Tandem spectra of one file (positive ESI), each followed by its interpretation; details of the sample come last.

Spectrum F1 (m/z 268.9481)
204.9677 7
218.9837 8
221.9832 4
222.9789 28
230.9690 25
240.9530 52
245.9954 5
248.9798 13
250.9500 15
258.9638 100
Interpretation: Likely inorganic or metal-containing ion. (p = 0.80). RT = 0.7 min

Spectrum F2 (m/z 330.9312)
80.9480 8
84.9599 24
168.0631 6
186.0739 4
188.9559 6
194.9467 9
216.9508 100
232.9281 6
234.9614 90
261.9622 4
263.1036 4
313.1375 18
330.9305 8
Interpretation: Likely inorganic or metal-containing ion. (p = 0.80). RT = 0.7 min

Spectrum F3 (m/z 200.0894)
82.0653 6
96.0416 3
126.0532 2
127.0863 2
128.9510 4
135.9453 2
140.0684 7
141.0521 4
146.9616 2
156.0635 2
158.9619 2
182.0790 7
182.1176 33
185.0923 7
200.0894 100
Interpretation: Precursor loses H2O to 182.0790, C2H4O2 to 140.0684. Small ions: 127.0863 C6H11N2O+. RT = 0.8 min

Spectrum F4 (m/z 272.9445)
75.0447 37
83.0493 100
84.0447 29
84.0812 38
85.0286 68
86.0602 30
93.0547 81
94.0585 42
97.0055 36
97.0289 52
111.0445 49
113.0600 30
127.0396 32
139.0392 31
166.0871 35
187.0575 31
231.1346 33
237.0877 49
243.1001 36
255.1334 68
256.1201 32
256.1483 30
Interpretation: Likely inorganic or metal-containing ion. A better scan would help confirm this. (p = 0.78). RT = 0.8 min

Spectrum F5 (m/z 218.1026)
84.0446 11 C4H6NO+
96.0445 11 C5H6NO+
98.0602 12 C5H8NO+
126.0551 29 C6H8NO2+
138.0551 100 C7H8NO2+
140.0707 10 C7H10NO2+
144.0657 6 C6H10NO3+
158.0815 10 C7H12NO3+
168.0656 13 C8H10NO3+
182.0814 9 C9H12NO3+
200.0920 6 C9H14NO4+
Interpretation: [M+H-H2O]+ of C9H17NO6; a weak lead is COC1C(CO)OC(O)C(NC(C)=O)C1O or something close to it. Likely class: Organooxygen compounds. (p = 0.50). RT = 0.9 min.
Candidates for C9H17NO6 [M+H-H2O]+, with the chance of each: COC1C(CO)OC(O)C(NC(C)=O)C1O (0.16); COC1C(O)C(CO)OC(O)C1NC(C)=O (0.16); COCC1OC(O)C(NC(C)=O)C(O)C1O (0.09); Methyl 2-acetamido-2-deoxy-glucopyranoside, COC1OC(CO)C(O)C(O)C1NC(C)=O (0.07); not listed (0.52)

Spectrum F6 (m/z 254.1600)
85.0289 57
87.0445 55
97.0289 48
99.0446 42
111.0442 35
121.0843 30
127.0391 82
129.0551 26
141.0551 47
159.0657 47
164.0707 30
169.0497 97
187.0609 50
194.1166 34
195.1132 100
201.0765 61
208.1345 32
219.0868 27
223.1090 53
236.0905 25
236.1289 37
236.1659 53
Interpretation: Best ion formula, uncertain: C10H24NO6+. The call may need more than this one scan. RT = 1.2 min

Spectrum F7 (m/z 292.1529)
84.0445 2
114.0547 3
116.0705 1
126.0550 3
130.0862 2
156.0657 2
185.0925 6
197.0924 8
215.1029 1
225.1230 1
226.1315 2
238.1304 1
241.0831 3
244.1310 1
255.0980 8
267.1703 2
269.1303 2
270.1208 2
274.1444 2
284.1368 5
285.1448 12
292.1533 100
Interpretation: Small ions: 156.0657 C7H10NO3+, 130.0862 C6H12NO2+, 126.0550 C6H8NO2+, 116.0705 C5H10NO2+, 114.0547 C5H8NO2+, 84.0445 C4H6NO+. RT = 1.2 min

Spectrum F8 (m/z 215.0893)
86.0605 2
86.0967 3
93.0102 11
93.0701 2 C7H9+
95.0492 3 C6H7O+
95.0855 3 C7H11+
99.0443 5 C5H7O2+
107.0861 4 C8H11+
111.0808 4 C7H11O+
114.0555 4
116.0711 4
123.0805 50 C8H11O+
125.0967 3
126.0553 5
137.0965 3
151.0758 3
155.0704 3 C8H11O3+
156.0659 5
169.0856 2
173.0925 4
198.1134 5
215.0885 100 precursor
Interpretation: Ion C8H16NaO5+, likely [M+Na]+ of C8H16O5; structure open. Likely class: Organooxygen compounds. This ion alone may not settle the call. (p = 0.90). RT = 1.4 min

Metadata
Instrument: Q Exactive
Preparation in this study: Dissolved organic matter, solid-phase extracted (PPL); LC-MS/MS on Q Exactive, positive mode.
Method: Q Exactive, positive mode, MS2
Material: dissolved organic matter
Study: DOM Interlab-LCMS Lab1
